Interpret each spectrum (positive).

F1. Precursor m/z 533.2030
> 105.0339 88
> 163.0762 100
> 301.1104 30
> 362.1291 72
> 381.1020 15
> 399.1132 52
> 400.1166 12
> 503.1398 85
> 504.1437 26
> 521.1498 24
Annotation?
Ion formula probably C26H26FN8O4+. This spectrum alone may not be enough to confirm it. Estimated probability 0.71. RT = 406 s.
Ranked candidates for C26H25FN8O4 [M+H]+: C#CCN(Cc1cc2c(=O)[nH]c(C)nc2cc1C)c1ccc(C(=O)NC(CCc2nn[nH]n2)C(=O)O)c(F)c1 (50%) | other (50%)

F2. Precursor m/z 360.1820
> 105.0339 96 <C7H5O+>
> 106.0373 7
> 163.0762 100 <C10H11O2+ (C10H15NO3 lost)>
> 164.0797 9
> 197.0130 6
> 215.0238 10
Which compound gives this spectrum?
[M+NH4]+ of C20H22O5; best candidate, uncertain: Di(propylene glycol) dibenzoate, CC(COCC(C)OC(=O)c1ccccc1)OC(=O)c1ccccc1. Class: Benzene and substituted derivatives. Estimated probability 0.62. RT = 407 s.
Ranked candidates for C20H22O5 [M+NH4]+: Di(propylene glycol) dibenzoate, CC(COCC(C)OC(=O)c1ccccc1)OC(=O)c1ccccc1 (62%) | 2-(2-benzoyloxypropoxy)propyl benzoate, CC(COC(=O)c1ccccc1)OCC(C)OC(=O)c1ccccc1 (14%) | 2-(1-benzoyloxypropan-2-yloxy)propyl benzoate, CC(COC(=O)c1ccccc1)OC(C)COC(=O)c1ccccc1 (6%) | 3-(3-benzoyloxypropoxy)propyl benzoate, O=C(OCCCOCCCOC(=O)c1ccccc1)c1ccccc1 (4%) | other (14%)

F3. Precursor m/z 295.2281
> 81.0345 50 <C5H5O+>
> 81.0707 26 <C6H9+>
> 93.0691 29 <C7H9+>
> 95.0486 37 <C6H7O+>
> 133.1017 42 <C10H13+ (C8H18O3 lost)>
> 150.9859 23
> 151.1125 100 <C10H15O+ (C8H16O2 lost)>
> 165.1282 39 <C11H17O+ (C7H14O2 lost)>
> 197.0128 25
> 215.0235 43
Annotation?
A weak lead: FA 18:3;O, C18H30O3, [M+H]+. Estimated probability 0.69. RT = 408 s

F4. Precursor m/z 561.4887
> 95.0861 9 <C7H11+>
> 109.1011 7 <C8H13+>
> 293.2481 6 <C19H33O2+>
> 307.2637 10 <C20H35O2+>
> 405.3733 7 <C27H49O2+ (C9H16O2 lost)>
> 419.3895 9 <C28H51O2+ (C8H14O2 lost)>
> 449.3633 7 <C28H49O4+ (C8H16 lost)>
> 463.3805 6 <C29H51O4+ (C7H14 lost)>
> 543.4791 12 <C36H63O3+ (H2O lost)>
> 561.4891 100 <C36H65O4+ precursor>
Identity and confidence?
Ion formula probably C36H65O4+. Class: Fatty Acyls. Estimated probability 0.76. RT = 410 s

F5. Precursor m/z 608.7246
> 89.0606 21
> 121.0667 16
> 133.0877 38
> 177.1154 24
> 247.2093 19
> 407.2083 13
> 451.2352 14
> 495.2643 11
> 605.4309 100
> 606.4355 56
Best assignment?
Small ions: 89.0606 C4H9O2+. Possible markers: 89.0606 (polyethylene glycol unit). RT = 413 s

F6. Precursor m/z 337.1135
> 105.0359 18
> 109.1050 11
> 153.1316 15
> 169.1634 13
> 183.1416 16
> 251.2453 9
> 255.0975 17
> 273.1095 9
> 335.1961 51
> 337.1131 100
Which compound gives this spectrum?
No annotation. RT = 425 s

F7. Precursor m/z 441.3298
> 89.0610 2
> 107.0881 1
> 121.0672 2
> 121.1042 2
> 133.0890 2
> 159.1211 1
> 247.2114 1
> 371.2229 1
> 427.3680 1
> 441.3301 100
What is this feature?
Ion formula probably C24H45N2O5+. This scan alone may not settle the call. RT = 429 s

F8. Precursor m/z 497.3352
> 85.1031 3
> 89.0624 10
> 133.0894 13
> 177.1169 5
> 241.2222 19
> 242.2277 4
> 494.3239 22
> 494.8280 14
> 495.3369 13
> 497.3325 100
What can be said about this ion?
Unassigned. RT = 429 s

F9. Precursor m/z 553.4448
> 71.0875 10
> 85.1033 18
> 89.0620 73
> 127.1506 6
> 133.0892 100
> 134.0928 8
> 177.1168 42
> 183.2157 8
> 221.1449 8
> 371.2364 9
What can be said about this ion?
Ion formula probably C28H61N2O8+. This ion alone may not settle the call. Some main peaks are unassigned, so the spectrum may be mixed. RT = 442 s

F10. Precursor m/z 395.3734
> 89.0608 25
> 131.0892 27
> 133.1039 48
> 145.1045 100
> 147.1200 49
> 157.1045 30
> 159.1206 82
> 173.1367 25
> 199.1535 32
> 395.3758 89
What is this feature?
Small ions: 89.0608 C4H9O2+. Possible markers: 89.0608 (polyethylene glycol unit). RT = 465 s

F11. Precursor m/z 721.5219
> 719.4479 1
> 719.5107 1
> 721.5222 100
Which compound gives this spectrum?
Ion formula probably C40H74NaO9+. This ion alone may not settle the call. RT = 466 s

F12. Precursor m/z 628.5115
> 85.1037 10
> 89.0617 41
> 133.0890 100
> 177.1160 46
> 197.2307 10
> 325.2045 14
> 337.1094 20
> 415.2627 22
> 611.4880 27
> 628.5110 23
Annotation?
Mass differences fit NH3 to 611.4880. RT = 469 s

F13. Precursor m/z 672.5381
> 85.1020 12 <C6H13+>
> 89.0613 53
> 133.0890 100
> 177.1156 42 <C11H15NO+•>
> 197.2285 14
> 355.2905 14
> 655.5133 29 <C38H71O8+ (NH3 lost)>
> 656.5171 12
> 669.4568 11
> 672.5372 38 <C38H74NO8+ precursor>
Identity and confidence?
Ion formula probably C38H74NO8+. This spectrum alone may not be enough to confirm it. Estimated probability 0.56. RT = 469 s

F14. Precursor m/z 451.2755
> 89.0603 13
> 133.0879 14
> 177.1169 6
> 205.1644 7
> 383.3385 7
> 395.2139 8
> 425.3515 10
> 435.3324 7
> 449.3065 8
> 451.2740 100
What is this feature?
Mass differences fit C4H8 to 395.2139. Small ions: 89.0603 C4H9O2+. Possible markers: 89.0603 (polyethylene glycol unit). RT = 472 s

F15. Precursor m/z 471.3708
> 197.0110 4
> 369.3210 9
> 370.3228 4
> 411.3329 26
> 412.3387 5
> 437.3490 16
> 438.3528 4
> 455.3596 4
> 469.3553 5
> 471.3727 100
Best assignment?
No annotation. RT = 479 s

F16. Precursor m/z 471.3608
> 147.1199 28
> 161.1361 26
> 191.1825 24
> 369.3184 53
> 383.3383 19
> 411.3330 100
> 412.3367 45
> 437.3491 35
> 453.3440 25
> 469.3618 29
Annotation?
Ion formula probably C29H47N2O3+. This scan alone may not settle the call. RT = 481 s

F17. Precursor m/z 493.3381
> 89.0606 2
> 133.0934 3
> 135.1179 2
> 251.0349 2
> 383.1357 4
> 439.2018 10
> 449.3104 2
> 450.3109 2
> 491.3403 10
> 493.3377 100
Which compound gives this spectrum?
Small ions: 135.1179 C10H15+, 89.0606 C4H9O2+. Possible markers: 89.0606 (polyethylene glycol unit). RT = 482 s

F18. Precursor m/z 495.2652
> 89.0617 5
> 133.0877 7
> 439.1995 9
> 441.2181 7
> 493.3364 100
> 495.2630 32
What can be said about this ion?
Composition C30H40O4P+; not identified further. This scan alone may not settle the call. Some main peaks are unassigned, so the spectrum may be mixed. RT = 484 s

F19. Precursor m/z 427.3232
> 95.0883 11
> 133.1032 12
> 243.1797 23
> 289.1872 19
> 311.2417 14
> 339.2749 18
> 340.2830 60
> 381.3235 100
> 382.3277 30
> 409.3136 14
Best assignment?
Mass differences fit H2O to 409.3136. RT = 485 s

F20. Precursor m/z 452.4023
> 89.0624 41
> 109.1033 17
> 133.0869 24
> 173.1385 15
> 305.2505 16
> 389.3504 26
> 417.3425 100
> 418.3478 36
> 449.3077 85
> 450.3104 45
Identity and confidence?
Small ions: 173.1385 C7H17N4O+. RT = 488 s

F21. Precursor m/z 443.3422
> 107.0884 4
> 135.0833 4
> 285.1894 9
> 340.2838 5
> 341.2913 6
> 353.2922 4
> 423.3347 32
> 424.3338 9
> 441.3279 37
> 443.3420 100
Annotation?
Mass differences fit HF to 423.3347. RT = 494 s

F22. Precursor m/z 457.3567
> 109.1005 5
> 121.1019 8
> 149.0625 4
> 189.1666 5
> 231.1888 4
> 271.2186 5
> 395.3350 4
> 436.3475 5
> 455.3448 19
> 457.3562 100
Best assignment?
Small ions: 121.1019 C9H13+. RT = 498 s

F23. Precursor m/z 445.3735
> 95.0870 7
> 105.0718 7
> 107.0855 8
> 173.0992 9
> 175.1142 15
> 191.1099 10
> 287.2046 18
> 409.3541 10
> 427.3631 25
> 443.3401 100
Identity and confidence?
Mass differences fit H2O to 427.3631, 2 H2O to 409.3541. Small ions: 107.0855 C8H11+. RT = 499 s

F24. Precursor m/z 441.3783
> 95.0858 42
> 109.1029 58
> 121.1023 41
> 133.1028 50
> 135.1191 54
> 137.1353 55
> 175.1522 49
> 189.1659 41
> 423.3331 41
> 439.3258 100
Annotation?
Small ions: 121.1023 C9H13+, 95.0858 C7H11+. RT = 500 s

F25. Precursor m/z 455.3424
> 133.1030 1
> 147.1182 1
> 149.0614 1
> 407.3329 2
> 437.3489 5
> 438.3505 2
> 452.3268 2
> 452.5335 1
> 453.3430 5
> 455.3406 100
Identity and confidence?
No annotation. RT = 506 s

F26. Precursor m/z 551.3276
> 133.0876 3
> 338.1133 2
> 449.2560 10
> 451.2706 5 <C28H37NO4+•>
> 477.2527 14 <C29H34FN2O3+ (C4H10O lost)>
> 478.2515 3 <C30H35FO4+•>
> 495.2555 3
> 549.3203 5
> 549.3883 4
> 551.3260 100 <C33H44FN2O4+ precursor>
Which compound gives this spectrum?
Ion C33H44FN2O4+, likely [M+H]+ of C33H43FN2O4; structure open. This scan alone may not settle the call. Estimated probability 0.71. RT = 507 s.
Ranked candidates for C33H43FN2O4 [M+H]+: Cc1nc2c(cc(C3CCC(C)(C)CC3)n2C)c(-c2cc(F)c3c(c2C)CCCO3)c1C(OC(C)(C)C)C(=O)O (27%) | other (73%)

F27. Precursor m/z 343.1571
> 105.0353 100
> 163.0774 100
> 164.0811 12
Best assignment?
Ion formula probably C20H23O5+. This scan alone may not settle the call. Some main peaks are unassigned, so the spectrum may be mixed. RT = 523 s

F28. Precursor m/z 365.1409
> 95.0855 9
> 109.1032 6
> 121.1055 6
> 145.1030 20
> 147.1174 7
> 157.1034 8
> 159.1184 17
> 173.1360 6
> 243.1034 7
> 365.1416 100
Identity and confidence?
Small ions: 147.1174 C11H15+, 95.0855 C7H11+. RT = 526 s

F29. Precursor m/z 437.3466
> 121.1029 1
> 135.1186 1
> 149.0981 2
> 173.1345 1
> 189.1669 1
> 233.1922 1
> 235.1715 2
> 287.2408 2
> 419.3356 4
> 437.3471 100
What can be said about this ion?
Ion formula probably C23H49O7+. This spectrum alone may not be enough to confirm it. RT = 534 s

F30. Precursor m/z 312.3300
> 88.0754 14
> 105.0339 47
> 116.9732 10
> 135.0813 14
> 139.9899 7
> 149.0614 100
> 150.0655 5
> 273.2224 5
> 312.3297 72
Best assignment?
Small ions: 88.0754 C4H10NO+. RT = 534 s

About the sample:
Organism: Homo sapiens
Acquired on: maXis
Study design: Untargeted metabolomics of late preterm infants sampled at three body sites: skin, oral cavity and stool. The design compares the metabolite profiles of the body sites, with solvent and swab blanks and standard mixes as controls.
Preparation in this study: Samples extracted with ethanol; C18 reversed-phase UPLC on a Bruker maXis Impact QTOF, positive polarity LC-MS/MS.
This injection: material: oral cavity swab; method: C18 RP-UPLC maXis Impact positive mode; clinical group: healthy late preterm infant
